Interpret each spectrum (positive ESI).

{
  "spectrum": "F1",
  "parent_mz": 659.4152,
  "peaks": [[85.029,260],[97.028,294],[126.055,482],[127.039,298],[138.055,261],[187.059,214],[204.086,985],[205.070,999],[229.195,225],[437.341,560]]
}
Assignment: C38H59O9+; most likely C38H58O9 as [M+H]+. No structure assigned. Elutes at 443 s.
Peak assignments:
m/z 437.341 C30H45O2+
m/z 229.195 C17H25+
m/z 205.070 C8H13O6+
m/z 187.059 C8H11O5+
m/z 127.039 C6H7O3+
m/z 97.028 C5H5O2+
m/z 85.029 C4H5O2+

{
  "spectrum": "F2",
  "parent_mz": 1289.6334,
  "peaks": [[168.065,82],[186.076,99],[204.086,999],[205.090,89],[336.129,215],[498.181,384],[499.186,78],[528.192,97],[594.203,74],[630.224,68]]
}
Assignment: Tentative composition C62H99N2O26+. What was isolated is the M+2 isotope of that ion. Elutes at 445 s.

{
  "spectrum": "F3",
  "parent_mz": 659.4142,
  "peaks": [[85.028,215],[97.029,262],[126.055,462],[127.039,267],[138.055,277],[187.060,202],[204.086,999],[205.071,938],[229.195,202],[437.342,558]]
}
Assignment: C38H59O9+; most likely C38H58O9 as [M+H]+. No structure assigned. Elutes at 445 s.
Peak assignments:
m/z 437.342 C30H45O2+
m/z 229.195 C17H25+
m/z 205.071 C8H13O6+
m/z 187.060 C8H11O5+
m/z 127.039 C6H7O3+
m/z 97.029 C5H5O2+
m/z 85.028 C4H5O2+

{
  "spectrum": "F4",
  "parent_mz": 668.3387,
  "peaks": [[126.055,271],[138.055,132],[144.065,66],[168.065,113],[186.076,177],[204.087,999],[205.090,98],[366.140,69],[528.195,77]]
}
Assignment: Small ions: 168.065 C8H10NO3+, 144.065 C6H10NO3+, 138.055 C7H8NO2+, 126.055 C6H8NO2+. Candidate ion formulas, none certain: C35H51NNaO10+ (86% of fragment height). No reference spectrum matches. Elutes at 447 s.

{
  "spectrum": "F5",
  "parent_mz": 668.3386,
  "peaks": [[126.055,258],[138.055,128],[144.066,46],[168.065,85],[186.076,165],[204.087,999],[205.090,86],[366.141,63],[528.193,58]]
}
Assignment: Small ions: 168.065 C8H10NO3+, 138.055 C7H8NO2+, 126.055 C6H8NO2+. Formula: undetermined. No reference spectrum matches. Elutes at 449 s.

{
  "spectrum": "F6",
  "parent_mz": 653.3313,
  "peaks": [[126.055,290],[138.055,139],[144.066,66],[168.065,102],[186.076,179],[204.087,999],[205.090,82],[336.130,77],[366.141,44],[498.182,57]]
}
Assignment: Small ions: 168.065 C8H10NO3+, 144.066 C6H10NO3+, 138.055 C7H8NO2+, 126.055 C6H8NO2+. Formula: undetermined. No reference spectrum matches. Elutes at 449 s.

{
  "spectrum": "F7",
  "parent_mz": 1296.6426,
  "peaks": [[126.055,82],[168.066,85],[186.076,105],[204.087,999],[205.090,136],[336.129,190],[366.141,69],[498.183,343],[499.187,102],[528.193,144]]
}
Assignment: Small ions: 168.066 C8H10NO3+, 126.055 C6H8NO2+. Formula: undetermined. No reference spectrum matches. Elutes at 450 s.

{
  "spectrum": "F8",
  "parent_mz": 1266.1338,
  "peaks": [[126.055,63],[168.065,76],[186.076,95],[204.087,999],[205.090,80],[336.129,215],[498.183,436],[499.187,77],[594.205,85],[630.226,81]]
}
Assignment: Small ions: 168.065 C8H10NO3+, 126.055 C6H8NO2+. Formula: undetermined. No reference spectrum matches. Elutes at 450 s.

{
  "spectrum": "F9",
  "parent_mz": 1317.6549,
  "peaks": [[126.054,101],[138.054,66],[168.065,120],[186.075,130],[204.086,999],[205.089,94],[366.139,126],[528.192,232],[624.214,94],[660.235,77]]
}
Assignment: Likely Sarasinoside H2/I2, COC1CC(C(C)CC(=O)C=C(C)C)C2(C)CCC3(O)C(=C12)CCC1C(C)(C)C(OC2OCC(OC4OC(CO)C(O)C(O)C4NC(C)=O)C(O)C2OC2OC(COC4OC(CO)C(O)C(O)C4OC4OC(CO)C(O)C(O)C4O)C(O)C(O)C2NC(C)=O)CCC13C or a close isomer (C63H102N2O28, [M+H-H2O]+). Class: Steroids and steroid derivatives. Elutes at 451 s.
Candidates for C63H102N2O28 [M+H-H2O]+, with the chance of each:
0.11 Sarasinoside H2/I2, COC1CC(C(C)CC(=O)C=C(C)C)C2(C)CCC3(O)C(=C12)CCC1C(C)(C)C(OC2OCC(OC4OC(CO)C(O)C(O)C4NC(C)=O)C(O)C2OC2OC(COC4OC(CO)C(O)C(O)C4OC4OC(CO)C(O)C(O)C4O)C(O)C(O)C2NC(C)=O)CCC13C
0.89 other
Peak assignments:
m/z 366.139 C14H24NO10+
m/z 204.086 C8H14NO5+
m/z 186.075 C8H12NO4+
m/z 168.065 C8H10NO3+
m/z 138.054 C7H8NO2+
m/z 126.054 C6H8NO2+

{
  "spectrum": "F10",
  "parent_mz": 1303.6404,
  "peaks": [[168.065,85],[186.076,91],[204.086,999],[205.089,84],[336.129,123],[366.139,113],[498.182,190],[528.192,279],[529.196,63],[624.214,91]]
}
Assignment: Tentatively Sarasinoside M, CC(=O)NC1C(OC2COC(OC3CCC4(C)C5=CCC6(C)C(=C(CCC4C3(C)C)O5)CCC6C(C)CC(=O)C=C(C)C)C(OC3OC(COC4OC(CO)C(O)C(O)C4OC4OC(CO)C(O)C(O)C4O)C(O)C(O)C3NC(C)=O)C2O)OC(CO)C(O)C1O or a related isomer (C62H98N2O27, [M+H]+). Elutes at 452 s.
Candidates, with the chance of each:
0.07 Sarasinoside M, CC(=O)NC1C(OC2COC(OC3CCC4(C)C5=CCC6(C)C(=C(CCC4C3(C)C)O5)CCC6C(C)CC(=O)C=C(C)C)C(OC3OC(COC4OC(CO)C(O)C(O)C4OC4OC(CO)C(O)C(O)C4O)C(O)C(O)C3NC(C)=O)C2O)OC(CO)C(O)C1O as [M+H]+
0.05 Sarasinoside H1/I1/O/P/Q/R, CC(=O)NC1C(OC2COC(OC3CCC4(C)C(CCC5=C6C(O)CC(C(C)CC(=O)C=C(C)C)C6(C)CCC54O)C3(C)C)C(OC3OC(COC4OC(CO)C(O)C(O)C4OC4OC(CO)C(O)C(O)C4O)C(O)C(O)C3NC(C)=O)C2O)OC(CO)C(O)C1O as [M+H-H2O]+
0.88 other
Peak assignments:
m/z 366.139 C14H24NO10+
m/z 336.129 C13H22NO9+
m/z 204.086 C8H14NO5+
m/z 186.076 C8H12NO4+
m/z 168.065 C8H10NO3+

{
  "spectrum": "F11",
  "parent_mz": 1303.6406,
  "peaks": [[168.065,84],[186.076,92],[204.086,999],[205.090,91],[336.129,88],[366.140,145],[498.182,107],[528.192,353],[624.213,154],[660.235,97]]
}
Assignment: Tentatively Sarasinoside M, CC(=O)NC1C(OC2COC(OC3CCC4(C)C5=CCC6(C)C(=C(CCC4C3(C)C)O5)CCC6C(C)CC(=O)C=C(C)C)C(OC3OC(COC4OC(CO)C(O)C(O)C4OC4OC(CO)C(O)C(O)C4O)C(O)C(O)C3NC(C)=O)C2O)OC(CO)C(O)C1O or a related isomer (C62H98N2O27, [M+H]+). Elutes at 453 s.
Candidates, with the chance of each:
0.07 Sarasinoside M, CC(=O)NC1C(OC2COC(OC3CCC4(C)C5=CCC6(C)C(=C(CCC4C3(C)C)O5)CCC6C(C)CC(=O)C=C(C)C)C(OC3OC(COC4OC(CO)C(O)C(O)C4OC4OC(CO)C(O)C(O)C4O)C(O)C(O)C3NC(C)=O)C2O)OC(CO)C(O)C1O as [M+H]+
0.05 Sarasinoside H1/I1/O/P/Q/R, CC(=O)NC1C(OC2COC(OC3CCC4(C)C(CCC5=C6C(O)CC(C(C)CC(=O)C=C(C)C)C6(C)CCC54O)C3(C)C)C(OC3OC(COC4OC(CO)C(O)C(O)C4OC4OC(CO)C(O)C(O)C4O)C(O)C(O)C3NC(C)=O)C2O)OC(CO)C(O)C1O as [M+H-H2O]+
0.88 other
Peak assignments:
m/z 366.140 C14H24NO10+
m/z 336.129 C13H22NO9+
m/z 204.086 C8H14NO5+
m/z 186.076 C8H12NO4+
m/z 168.065 C8H10NO3+

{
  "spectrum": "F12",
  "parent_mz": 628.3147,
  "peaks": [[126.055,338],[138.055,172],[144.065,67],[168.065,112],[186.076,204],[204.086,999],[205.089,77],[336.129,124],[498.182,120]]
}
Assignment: Small ions: 144.065 C6H10NO3+, 138.055 C7H8NO2+, 126.055 C6H8NO2+. Formula: undetermined. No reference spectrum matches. Elutes at 453 s.

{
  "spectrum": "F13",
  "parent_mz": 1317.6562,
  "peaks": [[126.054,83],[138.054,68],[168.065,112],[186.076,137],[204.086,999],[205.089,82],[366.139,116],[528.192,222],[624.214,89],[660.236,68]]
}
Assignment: Likely Sarasinoside H2/I2, COC1CC(C(C)CC(=O)C=C(C)C)C2(C)CCC3(O)C(=C12)CCC1C(C)(C)C(OC2OCC(OC4OC(CO)C(O)C(O)C4NC(C)=O)C(O)C2OC2OC(COC4OC(CO)C(O)C(O)C4OC4OC(CO)C(O)C(O)C4O)C(O)C(O)C2NC(C)=O)CCC13C or a close isomer (C63H102N2O28, [M+H-H2O]+). Class: Steroids and steroid derivatives. Elutes at 453 s.
Candidates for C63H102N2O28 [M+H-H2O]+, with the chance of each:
0.11 Sarasinoside H2/I2, COC1CC(C(C)CC(=O)C=C(C)C)C2(C)CCC3(O)C(=C12)CCC1C(C)(C)C(OC2OCC(OC4OC(CO)C(O)C(O)C4NC(C)=O)C(O)C2OC2OC(COC4OC(CO)C(O)C(O)C4OC4OC(CO)C(O)C(O)C4O)C(O)C(O)C2NC(C)=O)CCC13C
0.89 other
Peak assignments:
m/z 366.139 C14H24NO10+
m/z 204.086 C8H14NO5+
m/z 186.076 C8H12NO4+
m/z 168.065 C8H10NO3+
m/z 138.054 C7H8NO2+
m/z 126.054 C6H8NO2+

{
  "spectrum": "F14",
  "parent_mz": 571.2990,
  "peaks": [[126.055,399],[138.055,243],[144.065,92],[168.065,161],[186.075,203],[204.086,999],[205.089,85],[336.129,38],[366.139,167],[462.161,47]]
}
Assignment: Small ions: 168.065 C8H10NO3+, 144.065 C6H10NO3+, 138.055 C7H8NO2+, 126.055 C6H8NO2+. Formula: undetermined. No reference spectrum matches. Elutes at 454 s.

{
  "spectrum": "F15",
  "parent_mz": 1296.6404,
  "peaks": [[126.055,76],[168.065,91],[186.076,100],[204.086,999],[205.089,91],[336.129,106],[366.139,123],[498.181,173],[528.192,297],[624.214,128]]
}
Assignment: Small ions: 126.055 C6H8NO2+. Formula: undetermined. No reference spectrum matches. Elutes at 454 s.

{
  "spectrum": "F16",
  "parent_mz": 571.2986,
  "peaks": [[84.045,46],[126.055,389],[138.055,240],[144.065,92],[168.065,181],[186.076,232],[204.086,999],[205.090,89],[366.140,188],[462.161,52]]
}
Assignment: Small ions: 144.065 C6H10NO3+, 138.055 C7H8NO2+, 126.055 C6H8NO2+. Candidate ion formulas, none certain: C31H43N2O8+ (83% of fragment height). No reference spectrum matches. Elutes at 455 s.

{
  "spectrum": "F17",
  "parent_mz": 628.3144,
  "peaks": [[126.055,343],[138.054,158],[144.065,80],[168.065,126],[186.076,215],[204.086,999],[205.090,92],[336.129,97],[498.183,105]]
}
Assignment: Small ions: 168.065 C8H10NO3+, 144.065 C6H10NO3+, 126.055 C6H8NO2+. Formula: undetermined. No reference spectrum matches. Elutes at 455 s.

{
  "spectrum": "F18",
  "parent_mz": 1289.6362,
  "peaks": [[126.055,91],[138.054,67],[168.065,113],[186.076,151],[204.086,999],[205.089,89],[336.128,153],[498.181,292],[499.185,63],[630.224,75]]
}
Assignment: Tentative composition C62H99N2O26+. What was isolated is the M+2 isotope of that ion. Elutes at 457 s.

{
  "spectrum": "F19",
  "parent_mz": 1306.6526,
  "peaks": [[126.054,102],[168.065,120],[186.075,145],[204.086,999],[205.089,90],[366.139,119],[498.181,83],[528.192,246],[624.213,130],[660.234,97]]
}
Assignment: C61H100N3O27+; most likely C61H96N2O27 as [M+NH4]+. No structure assigned. Elutes at 457 s.
Peak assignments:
m/z 366.139 C14H24NO10+
m/z 204.086 C8H14NO5+
m/z 186.075 C8H12NO4+
m/z 168.065 C8H10NO3+
m/z 126.054 C6H8NO2+

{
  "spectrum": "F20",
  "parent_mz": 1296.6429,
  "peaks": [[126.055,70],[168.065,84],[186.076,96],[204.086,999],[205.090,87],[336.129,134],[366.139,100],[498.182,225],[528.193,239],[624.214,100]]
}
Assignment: Small ions: 168.065 C8H10NO3+, 126.055 C6H8NO2+. Formula: undetermined. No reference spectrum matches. Elutes at 457 s.

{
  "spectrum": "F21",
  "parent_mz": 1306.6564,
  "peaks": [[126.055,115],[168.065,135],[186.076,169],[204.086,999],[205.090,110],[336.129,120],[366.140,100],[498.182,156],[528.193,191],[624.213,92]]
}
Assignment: C61H100N3O27+; most likely C61H96N2O27 as [M+NH4]+. No structure assigned. Elutes at 458 s.
Peak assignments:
m/z 366.140 C14H24NO10+
m/z 336.129 C13H22NO9+
m/z 204.086 C8H14NO5+
m/z 186.076 C8H12NO4+
m/z 168.065 C8H10NO3+
m/z 126.055 C6H8NO2+

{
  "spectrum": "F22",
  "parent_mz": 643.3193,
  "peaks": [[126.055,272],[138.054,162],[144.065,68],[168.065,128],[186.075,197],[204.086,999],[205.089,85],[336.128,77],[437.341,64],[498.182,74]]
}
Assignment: Small ions: 168.065 C8H10NO3+, 144.065 C6H10NO3+, 126.055 C6H8NO2+. Formula: undetermined. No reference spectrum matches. Elutes at 459 s.

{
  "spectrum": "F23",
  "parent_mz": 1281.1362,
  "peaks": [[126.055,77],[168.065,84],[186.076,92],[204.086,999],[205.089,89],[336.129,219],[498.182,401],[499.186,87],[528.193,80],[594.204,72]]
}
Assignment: Small ions: 168.065 C8H10NO3+, 126.055 C6H8NO2+. Formula: undetermined. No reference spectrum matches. Elutes at 459 s.

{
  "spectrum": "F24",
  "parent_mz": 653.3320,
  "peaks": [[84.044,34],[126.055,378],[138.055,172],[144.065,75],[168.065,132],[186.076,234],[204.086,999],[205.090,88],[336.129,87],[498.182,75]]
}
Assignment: Small ions: 168.065 C8H10NO3+, 144.065 C6H10NO3+, 138.055 C7H8NO2+, 126.055 C6H8NO2+. Formula: undetermined. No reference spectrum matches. Elutes at 460 s.

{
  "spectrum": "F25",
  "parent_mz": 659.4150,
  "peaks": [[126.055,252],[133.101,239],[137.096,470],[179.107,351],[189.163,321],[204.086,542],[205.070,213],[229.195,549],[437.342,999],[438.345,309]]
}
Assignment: C38H59O9+; most likely C38H58O9 as [M+H]+. No structure assigned. Elutes at 460 s.
Peak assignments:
m/z 437.342 C30H45O2+
m/z 229.195 C17H25+
m/z 205.070 C8H13O6+
m/z 189.163 C14H21+
m/z 179.107 C11H15O2+
m/z 137.096 C9H13O+
m/z 133.101 C10H13+

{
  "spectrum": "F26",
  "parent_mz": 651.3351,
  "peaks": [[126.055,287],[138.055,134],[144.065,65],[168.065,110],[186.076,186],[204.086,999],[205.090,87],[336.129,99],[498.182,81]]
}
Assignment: Small ions: 168.065 C8H10NO3+, 144.065 C6H10NO3+, 138.055 C7H8NO2+, 126.055 C6H8NO2+. Formula: undetermined. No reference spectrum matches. Elutes at 460 s.

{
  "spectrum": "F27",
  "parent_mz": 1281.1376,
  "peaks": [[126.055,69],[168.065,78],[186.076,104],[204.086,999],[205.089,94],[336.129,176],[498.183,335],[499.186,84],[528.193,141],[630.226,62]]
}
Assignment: Small ions: 168.065 C8H10NO3+, 126.055 C6H8NO2+. Formula: undetermined. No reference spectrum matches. Elutes at 461 s.

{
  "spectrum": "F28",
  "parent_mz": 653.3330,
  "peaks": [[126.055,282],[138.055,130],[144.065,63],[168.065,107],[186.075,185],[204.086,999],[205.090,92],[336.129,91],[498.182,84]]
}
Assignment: Small ions: 144.065 C6H10NO3+, 138.055 C7H8NO2+, 126.055 C6H8NO2+. Formula: undetermined. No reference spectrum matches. Elutes at 462 s.

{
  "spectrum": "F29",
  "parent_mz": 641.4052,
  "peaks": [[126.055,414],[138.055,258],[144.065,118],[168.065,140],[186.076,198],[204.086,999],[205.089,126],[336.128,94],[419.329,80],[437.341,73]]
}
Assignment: Tentative composition C38H57O8+. This ion alone may not settle the call. Much of the strong signal is not assigned to this ion. Elutes at 462 s.

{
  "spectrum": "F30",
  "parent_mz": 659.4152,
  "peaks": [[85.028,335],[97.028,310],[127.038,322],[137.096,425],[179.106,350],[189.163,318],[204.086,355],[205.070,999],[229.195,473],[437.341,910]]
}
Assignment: C38H59O9+; most likely C38H58O9 as [M+H]+. No structure assigned. Elutes at 463 s.
Peak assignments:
m/z 437.341 C30H45O2+
m/z 229.195 C17H25+
m/z 205.070 C8H13O6+
m/z 189.163 C14H21+
m/z 179.106 C11H15O2+
m/z 137.096 C9H13O+
m/z 127.038 C6H7O3+
m/z 97.028 C5H5O2+
m/z 85.028 C4H5O2+

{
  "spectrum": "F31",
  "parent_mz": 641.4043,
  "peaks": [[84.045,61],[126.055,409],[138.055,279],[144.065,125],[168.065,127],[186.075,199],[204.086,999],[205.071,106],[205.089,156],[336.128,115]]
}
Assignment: Tentative composition C38H57O8+. This ion alone may not settle the call. Much of the strong signal is not assigned to this ion. Elutes at 464 s.

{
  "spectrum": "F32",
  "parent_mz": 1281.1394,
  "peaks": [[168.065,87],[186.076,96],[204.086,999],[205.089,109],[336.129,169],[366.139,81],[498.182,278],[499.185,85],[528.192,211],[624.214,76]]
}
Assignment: Small ions: 168.065 C8H10NO3+. Formula: undetermined. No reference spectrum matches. Elutes at 467 s.

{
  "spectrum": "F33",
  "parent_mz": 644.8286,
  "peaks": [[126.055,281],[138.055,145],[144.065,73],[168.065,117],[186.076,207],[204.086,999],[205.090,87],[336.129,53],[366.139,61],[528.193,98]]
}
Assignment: Small ions: 144.065 C6H10NO3+, 138.055 C7H8NO2+, 126.055 C6H8NO2+. Formula: undetermined. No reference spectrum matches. Elutes at 467 s.

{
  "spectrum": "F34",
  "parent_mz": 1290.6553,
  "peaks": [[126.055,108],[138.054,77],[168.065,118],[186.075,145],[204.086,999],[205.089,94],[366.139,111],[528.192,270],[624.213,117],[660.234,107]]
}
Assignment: Tentatively Sarasinoside M2, CC(=O)NC1C(OC2COC(OC3CCC4(C)C5=CCC6(C)C(=C(CCC4C3(C)C)O5)CCC6C(C)CC(=O)C=C(C)C)C(OC3OC(COC4OCC(O)C(O)C4OC4OC(CO)C(O)C(O)C4O)C(O)C(O)C3NC(C)=O)C2O)OC(CO)C(O)C1O or a related isomer (C61H96N2O26, [M+NH4]+). Elutes at 471 s.
Peak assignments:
m/z 366.139 C14H24NO10+
m/z 204.086 C8H14NO5+
m/z 186.075 C8H12NO4+
m/z 168.065 C8H10NO3+
m/z 138.054 C7H8NO2+
m/z 126.055 C6H8NO2+

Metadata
Species: Melophlus (sponge)
Extract: dichloromethane-methanol (1:1)
Method: C18 reversed phase, positive ESI, Bruker ImpactII Qq-TOF
Material: frozen sponge tissue
Setting: Guam
Data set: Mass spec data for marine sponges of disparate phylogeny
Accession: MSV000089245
